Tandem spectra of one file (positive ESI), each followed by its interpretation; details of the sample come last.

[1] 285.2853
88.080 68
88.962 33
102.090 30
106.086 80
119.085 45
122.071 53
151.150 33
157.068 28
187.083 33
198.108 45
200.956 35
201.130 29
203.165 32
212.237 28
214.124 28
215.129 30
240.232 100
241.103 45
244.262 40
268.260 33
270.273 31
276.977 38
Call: No confident match or formula. RT 5.7 min.

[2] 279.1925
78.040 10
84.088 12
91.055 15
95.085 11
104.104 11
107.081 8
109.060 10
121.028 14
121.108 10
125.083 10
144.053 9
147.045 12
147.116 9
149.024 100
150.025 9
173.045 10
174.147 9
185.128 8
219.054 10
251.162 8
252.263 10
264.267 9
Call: By mass alone: 147.116 C11H15+, 107.081 C3H11N2O2+, 95.085 C7H11+. RT 6.6 min.

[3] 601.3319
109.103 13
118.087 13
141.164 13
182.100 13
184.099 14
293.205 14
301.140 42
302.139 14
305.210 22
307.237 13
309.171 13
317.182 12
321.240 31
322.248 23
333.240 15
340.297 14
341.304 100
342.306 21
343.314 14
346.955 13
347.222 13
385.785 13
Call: Ion formula probably C27H54O12P+. This scan alone may not settle the call. RT 7.2 min.

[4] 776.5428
91.054 16 C7H7+
103.125 14
133.086 29
184.071 100
245.147 15
269.326 18
282.275 14
288.116 17
341.305 58 C21H41O3+
341.344 14
342.313 28 C24H40N+
395.212 17
445.124 14
461.258 14
465.230 14
482.323 62 C23H49NO7P+
483.328 27
484.333 17 C27H49O5P+•
504.307 17 C25H47NO7P+
504.366 15
520.520 14
654.327 14
Call: Ion formula probably C41H79NO10P+. Likely class: Glycerophospholipids. RT 7.4 min.

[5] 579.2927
149.022 15 C6H6NaO3+
149.053 5
150.033 4
152.031 5
184.071 8
205.089 4
245.081 7 C14H13O4+
254.243 4
268.227 4
271.980 4
277.218 4
301.141 100
301.205 5
302.143 31
303.146 4
313.221 4
339.250 4
341.297 8
361.345 4
405.253 4
439.351 4
577.342 5
Call: Ion formula probably C32H44NaO8+. RT 7.4 min.

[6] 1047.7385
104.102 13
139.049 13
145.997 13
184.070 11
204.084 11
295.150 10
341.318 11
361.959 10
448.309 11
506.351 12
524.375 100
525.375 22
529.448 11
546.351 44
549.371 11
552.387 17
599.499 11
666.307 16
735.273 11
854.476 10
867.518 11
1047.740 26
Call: Ion formula probably C52H109N2O14P2+. This ion alone may not settle the call. Much of the strong signal is not assigned to this ion. RT 7.5 min.

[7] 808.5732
164.926 5
166.067 6
184.073 100
185.075 16
260.176 5
341.317 5
423.293 6 C21H43O8+
443.971 5
457.149 10
479.316 6 C24H48O7P+
483.546 5
496.339 5 C24H51NO7P+
508.567 5
532.511 5
668.026 5
691.464 9
744.219 5
772.534 5
790.579 5
791.561 5
806.555 5
808.576 14 C42H83NO11P+ precursor
Call: Ion formula probably C42H83NO11P+. RT 7.9 min.
Structure candidates for C42H82NO11P [M+H]+, most likely first: CCCCCCCCCCCCCCCC(=O)OCC(COP(=O)([O-])OCC[N+](C)(C)C)OC(=O)CCCCCCCC1OOC(CCCCCCCC)O1, p=0.47; not listed, p=0.53

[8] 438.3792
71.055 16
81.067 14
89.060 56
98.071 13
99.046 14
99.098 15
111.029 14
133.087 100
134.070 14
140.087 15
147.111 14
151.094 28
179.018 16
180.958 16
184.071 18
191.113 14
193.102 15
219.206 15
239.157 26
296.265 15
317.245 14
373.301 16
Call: By mass alone: 133.087 C6H13O3+, 89.060 C4H9O2+. Often a marker: 133.087 (polyethylene glycol unit), 89.060 (polyethylene glycol unit); isomers are possible. RT 8.1 min.

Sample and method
Species named by the depositors: Pseudomonas aeruginosa group
Instrument: maXis
Health: cystic fibrosis
Material: sputum culture in artificial CF medium
Setting: pH 6
Study: WinCF pH Experiments
